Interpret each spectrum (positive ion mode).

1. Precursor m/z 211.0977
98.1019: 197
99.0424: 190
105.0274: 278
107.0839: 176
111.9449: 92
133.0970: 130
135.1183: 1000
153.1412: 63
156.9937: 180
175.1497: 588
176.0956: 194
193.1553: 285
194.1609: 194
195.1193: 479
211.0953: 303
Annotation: Tentative composition C11H15O4+. Another ion of the same compound would help confirm this. Much of the strong signal is not assigned to this ion. RT = 3.9 min

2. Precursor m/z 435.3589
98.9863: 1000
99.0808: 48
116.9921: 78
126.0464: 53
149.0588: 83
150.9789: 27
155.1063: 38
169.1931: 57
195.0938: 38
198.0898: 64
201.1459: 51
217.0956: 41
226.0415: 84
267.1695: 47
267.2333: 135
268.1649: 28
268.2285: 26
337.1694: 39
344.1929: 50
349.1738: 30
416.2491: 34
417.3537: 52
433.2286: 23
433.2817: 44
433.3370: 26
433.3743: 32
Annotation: Tentative composition C24H52O4P+. Much of the strong signal is not assigned to this ion. RT = 8.2 min

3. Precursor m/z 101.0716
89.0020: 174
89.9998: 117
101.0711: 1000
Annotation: Tentative composition C4H9N2O+. RT = 10.0 min

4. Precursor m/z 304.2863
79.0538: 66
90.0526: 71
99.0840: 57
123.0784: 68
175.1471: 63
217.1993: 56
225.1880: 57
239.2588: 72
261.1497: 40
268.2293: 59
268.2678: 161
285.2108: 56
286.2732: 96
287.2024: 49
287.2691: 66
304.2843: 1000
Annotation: Ion formula C17H38NO3+; adduct and structure open. This scan alone may not settle the call. RT = 5.1 min

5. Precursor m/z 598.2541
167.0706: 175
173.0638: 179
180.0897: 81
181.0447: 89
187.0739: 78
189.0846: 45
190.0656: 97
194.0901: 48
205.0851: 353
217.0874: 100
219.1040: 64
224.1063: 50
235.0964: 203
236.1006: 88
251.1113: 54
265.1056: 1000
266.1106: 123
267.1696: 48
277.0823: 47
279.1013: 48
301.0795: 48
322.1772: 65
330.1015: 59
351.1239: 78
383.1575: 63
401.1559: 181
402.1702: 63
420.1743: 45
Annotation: Tentative composition C34H36N3O7+. Estimated probability 0.70. RT = 3.1 min.
Assigned peaks: 167.0706 C9H11O3+; 181.0447 C4H9N2O6+; 190.0656 C14H8N+; 205.0851 C12H13O3+; 224.1063 C15H14NO+; 235.0964 C13H15O4+; 251.1113 C10H19O7+; 265.1056 C14H17O5+; 267.1696 C14H23N2O3+; 277.0823 C13H13N2O5+; 279.1013 C18H15O3+; 301.0795 C15H13N2O5+; 330.1015 C23H12N3+; 351.1239 C21H19O5+; 383.1575 C21H23N2O5+; 402.1702 C25H24NO4+

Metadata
Sample origin: Homo sapiens
MS platform: maXis
Study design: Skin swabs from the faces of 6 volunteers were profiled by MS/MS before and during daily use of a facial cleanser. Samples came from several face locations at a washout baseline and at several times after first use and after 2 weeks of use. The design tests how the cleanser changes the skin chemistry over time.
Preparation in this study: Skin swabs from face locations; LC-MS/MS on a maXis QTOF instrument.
Treatment: Colgate facial cleanser
Time: day 1, 24 hours after first use
Material: facial skin swab
Dataset: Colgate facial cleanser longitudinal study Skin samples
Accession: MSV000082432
